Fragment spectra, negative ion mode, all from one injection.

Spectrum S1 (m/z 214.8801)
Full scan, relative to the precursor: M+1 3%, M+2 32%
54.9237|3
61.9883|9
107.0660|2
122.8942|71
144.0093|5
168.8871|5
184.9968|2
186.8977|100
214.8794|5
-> Likely inorganic or metal-containing ion. Confidence 0.80. Retention 11.6 min. Collision energy 30.

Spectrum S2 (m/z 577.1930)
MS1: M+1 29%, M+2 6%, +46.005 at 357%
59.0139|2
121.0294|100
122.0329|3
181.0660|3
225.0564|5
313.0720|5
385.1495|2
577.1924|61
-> Ion formula probably C28H33O13-. Confidence 0.67. Retention 11.6 min. Collision energy 30.
Peak formulas, by exact mass: 577.1924 C28H33O13- precursor; 313.0720 C17H13O6-; 225.0564 C14H9O3-; 121.0294 C7H5O2-

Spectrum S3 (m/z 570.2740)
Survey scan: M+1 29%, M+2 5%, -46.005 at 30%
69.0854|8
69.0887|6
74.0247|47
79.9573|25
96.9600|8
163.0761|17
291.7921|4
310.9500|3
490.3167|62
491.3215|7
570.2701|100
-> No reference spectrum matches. Tentative formulas, best first: C28H44NO9S- (score 0.13, explains 74%). Neutral losses: SO3 to 490.3167. Retention 11.6 min. Collision energy 30.

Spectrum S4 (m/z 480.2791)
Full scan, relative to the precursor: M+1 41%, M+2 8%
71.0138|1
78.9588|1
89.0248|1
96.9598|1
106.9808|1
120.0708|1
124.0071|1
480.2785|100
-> [M-H]- of C26H43NO5S; a weak lead is CC(CCC(=O)NCCS(=O)(=O)O)C1CCC2C3CC=C4CC(O)CCC4(C)C3CCC12C or something close to it. A better scan would help confirm this. Confidence 0.69. Retention 11.6 min. Collision energy 30.
Peak formulas, by exact mass: 480.2785 C26H42NO5S- precursor; 124.0071 C2H6NO3S-; 106.9808 C2H3O3S-; 96.9598 HO4S-; 89.0248 C3H5O3-; 71.0138 C3H3O2-
Candidates for C26H43NO5S [M-H]-, with the chance of each: CC(CCC(=O)NCCS(=O)(=O)O)C1CCC2C3CC=C4CC(O)CCC4(C)C3CCC12C: 0.30; CC(CCC(=O)NCCS(=O)(=O)O)C1CCC2=C3CCC4CC(O)CCC4(C)C3CCC21C: 0.03; none of these: 0.67

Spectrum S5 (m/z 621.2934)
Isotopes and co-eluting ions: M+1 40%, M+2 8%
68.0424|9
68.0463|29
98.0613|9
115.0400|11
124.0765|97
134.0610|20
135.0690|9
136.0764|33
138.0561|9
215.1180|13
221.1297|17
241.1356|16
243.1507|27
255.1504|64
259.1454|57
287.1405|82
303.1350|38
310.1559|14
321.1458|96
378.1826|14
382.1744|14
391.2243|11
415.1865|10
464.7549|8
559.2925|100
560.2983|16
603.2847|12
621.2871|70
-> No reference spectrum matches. Tentative formulas, best first: C33H41N4O8- (score 0.40, explains 86%). Retention 11.5 min. Collision energy 30.

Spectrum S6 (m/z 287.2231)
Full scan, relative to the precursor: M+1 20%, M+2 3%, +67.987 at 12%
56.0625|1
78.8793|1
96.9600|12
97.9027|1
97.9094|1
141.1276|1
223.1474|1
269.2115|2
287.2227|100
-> Ion formula probably C16H31O4-. Retention 11.6 min. Collision energy 30.

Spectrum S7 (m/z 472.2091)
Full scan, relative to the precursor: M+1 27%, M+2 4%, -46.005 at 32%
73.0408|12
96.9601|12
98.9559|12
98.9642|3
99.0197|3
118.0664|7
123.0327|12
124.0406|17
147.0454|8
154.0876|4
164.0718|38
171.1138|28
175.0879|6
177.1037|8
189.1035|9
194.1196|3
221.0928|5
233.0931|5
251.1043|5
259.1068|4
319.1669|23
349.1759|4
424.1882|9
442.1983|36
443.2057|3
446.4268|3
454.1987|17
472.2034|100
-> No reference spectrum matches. Tentative formulas, best first: C24H30N3O7- (score 0.87, explains 90%). If C24H30N3O7-: peaks explained: 454.1987 C24H28N3O6-, 442.1983 C23H28N3O6-, 424.1882 C23H26N3O5-, 349.1759 C18H25N2O5-, 319.1669 C17H23N2O4-, 251.1043 C12H15N2O4-, 233.0931 C12H13N2O3-, 221.0928 C11H13N2O3-, 189.1035 C11H13N2O-, 177.1037 C10H13N2O-, 175.0879 C10H11N2O-, 171.1138 C8H15N2O2-, 164.0718 C9H10NO2-, 154.0876 C8H12NO2-, 147.0454 C9H7O2-, 124.0406 C6H6NO2-, 118.0664 C8H8N-, 99.0197 C3H3N2O2-, 73.0408 C2H5N2O-. Neutral losses: H2O to 454.1987, CH2O to 442.1983. Retention 11.5 min. Collision energy 30.

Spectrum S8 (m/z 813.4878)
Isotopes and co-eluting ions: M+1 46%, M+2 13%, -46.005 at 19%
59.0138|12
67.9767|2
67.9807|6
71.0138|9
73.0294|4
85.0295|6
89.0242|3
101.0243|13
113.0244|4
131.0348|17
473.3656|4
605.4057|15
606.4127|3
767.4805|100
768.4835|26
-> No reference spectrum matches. No confident formula. Neutral losses: CH2O2 to 767.4805. Retention 11.6 min. Collision energy 30.

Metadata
Mass spectrometer: Thermo Scientific Q Exactive Plus
